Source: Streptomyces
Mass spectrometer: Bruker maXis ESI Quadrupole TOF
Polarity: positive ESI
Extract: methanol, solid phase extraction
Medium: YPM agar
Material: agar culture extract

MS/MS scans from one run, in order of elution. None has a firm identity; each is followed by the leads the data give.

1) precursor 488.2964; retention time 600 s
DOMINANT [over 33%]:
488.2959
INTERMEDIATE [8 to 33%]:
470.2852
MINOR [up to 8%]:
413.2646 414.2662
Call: [M+Na]+ of C26H43NO6; probably glycocholic acid, CC(CCC(=O)NCC(=O)O)C1CCC2C3C(O)CC4CC(O)CCC4(C)C3CC(O)C12C or a near isomer. Class: Steroids and steroid derivatives.
Chance of each structure for C26H43NO6 [M+Na]+: glycocholic acid, CC(CCC(=O)NCC(=O)O)C1CCC2C3C(O)CC4CC(O)CCC4(C)C3CC(O)C12C: 0.38 | CC(CCC(=O)NCC(=O)O)C1CCC2C3CC(O)C4CC(O)CCC4(C)C3CC(O)C12C: 0.11 | CC(CCC(=O)NCC(=O)O)C1CCC2C3(O)CCC4CC(O)CCC4(C)C3CC(O)C12C: 0.05 | none of these: 0.46
Fragment ions: m/z 413.2646 C24H38NaO4+ (C2H5NO2 lost) | m/z 470.2852 C26H41NNaO5+ (H2O lost) | m/z 488.2959 C26H43NNaO6+ (precursor)

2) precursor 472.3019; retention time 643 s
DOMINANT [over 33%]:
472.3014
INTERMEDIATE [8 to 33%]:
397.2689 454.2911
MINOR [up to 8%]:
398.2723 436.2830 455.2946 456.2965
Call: [M+Na]+ of C26H43NO5; best candidate, uncertain: glycodeoxycholic acid, CC(CCC(=O)NCC(=O)O)C1CCC2C3CCC4CC(O)CCC4(C)C3CC(O)C12C. Class: Steroids and steroid derivatives.
Chance of each structure for C26H43NO5 [M+Na]+: glycodeoxycholic acid, CC(CCC(=O)NCC(=O)O)C1CCC2C3CCC4CC(O)CCC4(C)C3CC(O)C12C: 0.68 | Glycoursodeoxycholic acid, CC(CCC(=O)NCC(=O)O)C1CCC2C3C(O)CC4CC(O)CCC4(C)C3CCC12C: 0.04 | Glycohyodeoxycholic acid, CC(CCC(=O)NCC(=O)O)C1CCC2C3CC(O)C4CC(O)CCC4(C)C3CCC12C: 0.04 | none of these: 0.24
Fragment ions: m/z 397.2689 C24H38NaO3+ (C2H5NO2 lost) | m/z 454.2911 C26H41NNaO4+ (H2O lost) | m/z 472.3014 C26H43NNaO5+ (precursor)

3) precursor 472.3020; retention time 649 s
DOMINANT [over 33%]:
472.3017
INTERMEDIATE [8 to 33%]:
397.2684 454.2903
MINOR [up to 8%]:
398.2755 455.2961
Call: [M+Na]+ of C26H43NO5; best candidate, uncertain: glycodeoxycholic acid, CC(CCC(=O)NCC(=O)O)C1CCC2C3CCC4CC(O)CCC4(C)C3CC(O)C12C. Class: Steroids and steroid derivatives.
Chance of each structure for C26H43NO5 [M+Na]+: glycodeoxycholic acid, CC(CCC(=O)NCC(=O)O)C1CCC2C3CCC4CC(O)CCC4(C)C3CC(O)C12C: 0.68 | Glycoursodeoxycholic acid, CC(CCC(=O)NCC(=O)O)C1CCC2C3C(O)CC4CC(O)CCC4(C)C3CCC12C: 0.04 | Glycohyodeoxycholic acid, CC(CCC(=O)NCC(=O)O)C1CCC2C3CC(O)C4CC(O)CCC4(C)C3CCC12C: 0.04 | none of these: 0.24
Fragment ions: m/z 397.2684 C24H38NaO3+ (C2H5NO2 lost) | m/z 454.2903 C26H41NNaO4+ (H2O lost) | m/z 472.3017 C26H43NNaO5+ (precursor)

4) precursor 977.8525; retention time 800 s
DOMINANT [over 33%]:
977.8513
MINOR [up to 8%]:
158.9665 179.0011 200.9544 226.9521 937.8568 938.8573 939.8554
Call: Reads as siloxane background ion. This scan alone may not settle the call.

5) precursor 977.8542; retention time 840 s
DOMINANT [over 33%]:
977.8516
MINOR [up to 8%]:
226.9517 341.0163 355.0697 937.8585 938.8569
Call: Reads as siloxane background ion. This scan alone may not settle the call.

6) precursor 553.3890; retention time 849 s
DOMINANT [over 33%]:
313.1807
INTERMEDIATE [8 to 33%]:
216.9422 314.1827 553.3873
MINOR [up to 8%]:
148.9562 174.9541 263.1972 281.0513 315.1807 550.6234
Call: Ion formula probably C30H58NaO5S+.
Chance of each structure for C30H58O5S [M+Na]+: Didodecyl 3,3'-sulphinylbispropionate, CCCCCCCCCCCCOC(=O)CC[S+]([O-])CCC(=O)OCCCCCCCCCCCC: 0.37 | none of these: 0.63
Fragment ions: m/z 263.1972 C15H28NaO2+ | m/z 553.3873 C30H58NaO5S+ (precursor)

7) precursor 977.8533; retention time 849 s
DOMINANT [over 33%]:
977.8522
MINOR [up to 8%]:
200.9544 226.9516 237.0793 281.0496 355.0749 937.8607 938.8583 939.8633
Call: Reads as siloxane background ion. This scan alone may not settle the call.

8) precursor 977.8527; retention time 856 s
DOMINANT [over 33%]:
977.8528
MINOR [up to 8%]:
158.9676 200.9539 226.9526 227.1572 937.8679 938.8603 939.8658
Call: Reads as siloxane background ion. This scan alone may not settle the call.

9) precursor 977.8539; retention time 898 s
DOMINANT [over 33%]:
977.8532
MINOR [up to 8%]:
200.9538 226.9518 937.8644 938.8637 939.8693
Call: Reads as siloxane background ion. This scan alone may not settle the call.

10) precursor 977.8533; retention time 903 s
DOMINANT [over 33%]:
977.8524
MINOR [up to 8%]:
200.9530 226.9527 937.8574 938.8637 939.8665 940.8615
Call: Reads as siloxane background ion. This scan alone may not settle the call.

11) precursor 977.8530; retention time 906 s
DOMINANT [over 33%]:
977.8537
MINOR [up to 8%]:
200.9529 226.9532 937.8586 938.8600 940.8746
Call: Reads as siloxane background ion. This scan alone may not settle the call.

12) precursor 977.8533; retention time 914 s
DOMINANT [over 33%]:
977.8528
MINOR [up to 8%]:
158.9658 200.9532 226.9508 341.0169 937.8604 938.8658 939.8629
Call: Reads as siloxane background ion. This scan alone may not settle the call.

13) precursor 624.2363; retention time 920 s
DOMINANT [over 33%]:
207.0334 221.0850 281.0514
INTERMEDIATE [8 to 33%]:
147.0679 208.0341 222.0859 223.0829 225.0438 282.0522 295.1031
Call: Reads as siloxane background ion.

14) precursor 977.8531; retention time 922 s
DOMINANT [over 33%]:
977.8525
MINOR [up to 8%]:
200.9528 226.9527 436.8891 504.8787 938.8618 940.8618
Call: Reads as siloxane background ion. This scan alone may not settle the call.

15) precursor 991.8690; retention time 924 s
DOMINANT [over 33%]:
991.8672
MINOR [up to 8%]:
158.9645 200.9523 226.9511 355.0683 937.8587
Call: Reads as siloxane background ion. This scan alone may not settle the call.

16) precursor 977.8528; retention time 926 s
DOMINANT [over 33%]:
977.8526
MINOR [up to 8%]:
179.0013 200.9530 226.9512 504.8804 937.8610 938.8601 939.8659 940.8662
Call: Reads as siloxane background ion. This scan alone may not settle the call.
